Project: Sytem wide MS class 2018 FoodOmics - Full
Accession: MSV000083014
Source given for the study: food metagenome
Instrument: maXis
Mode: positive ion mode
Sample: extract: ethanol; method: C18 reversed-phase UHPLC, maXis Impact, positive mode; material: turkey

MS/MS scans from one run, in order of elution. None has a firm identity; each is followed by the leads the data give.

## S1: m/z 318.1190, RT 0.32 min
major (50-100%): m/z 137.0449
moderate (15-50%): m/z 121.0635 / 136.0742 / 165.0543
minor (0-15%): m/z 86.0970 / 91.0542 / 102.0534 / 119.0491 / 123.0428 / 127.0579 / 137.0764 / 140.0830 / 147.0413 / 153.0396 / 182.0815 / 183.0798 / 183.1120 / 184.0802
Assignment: Small ions: 102.0534 C4H8NO2+, 86.0970 C5H12N+.

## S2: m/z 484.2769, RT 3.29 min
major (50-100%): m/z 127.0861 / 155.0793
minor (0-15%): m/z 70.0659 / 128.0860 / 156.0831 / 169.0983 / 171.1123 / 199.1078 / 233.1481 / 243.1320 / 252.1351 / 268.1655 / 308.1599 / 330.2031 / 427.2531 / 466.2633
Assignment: Precursor loses H2O to 466.2633. Small ions: 70.0659 C4H8N+.

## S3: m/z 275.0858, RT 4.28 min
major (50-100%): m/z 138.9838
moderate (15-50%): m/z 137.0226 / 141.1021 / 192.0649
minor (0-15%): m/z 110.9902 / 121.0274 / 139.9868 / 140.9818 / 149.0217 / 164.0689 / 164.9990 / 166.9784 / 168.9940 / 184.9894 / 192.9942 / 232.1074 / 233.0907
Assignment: Likely calcium adduct ion: CaC10H21NO3S+. Confidence 0.60.

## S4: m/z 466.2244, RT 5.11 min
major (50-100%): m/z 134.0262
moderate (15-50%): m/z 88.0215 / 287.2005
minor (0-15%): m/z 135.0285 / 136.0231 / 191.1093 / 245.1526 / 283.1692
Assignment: Tentative formulas, best first: C24H36NO6S+ (91% of fragment height).

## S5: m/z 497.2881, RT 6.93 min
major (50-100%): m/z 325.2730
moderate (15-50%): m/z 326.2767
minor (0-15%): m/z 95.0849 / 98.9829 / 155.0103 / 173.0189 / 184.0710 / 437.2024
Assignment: A weak lead: LPG 17:1, C23H45O9P, [M+H]+. Confidence 0.67.
Peaks:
95.0849: C7H11+
98.9829: H4O4P+
155.0103: C3H8O5P+
325.2730: C20H37O3+

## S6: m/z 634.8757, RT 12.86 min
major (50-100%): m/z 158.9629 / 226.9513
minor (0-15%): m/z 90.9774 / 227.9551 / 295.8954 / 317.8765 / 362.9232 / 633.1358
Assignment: Reads as inorganic or metal-containing ion. Confidence 0.80.

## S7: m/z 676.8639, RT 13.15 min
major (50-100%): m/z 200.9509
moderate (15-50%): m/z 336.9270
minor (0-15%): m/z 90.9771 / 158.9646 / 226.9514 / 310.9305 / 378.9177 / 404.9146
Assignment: Reads as inorganic or metal-containing ion. Confidence 0.80.
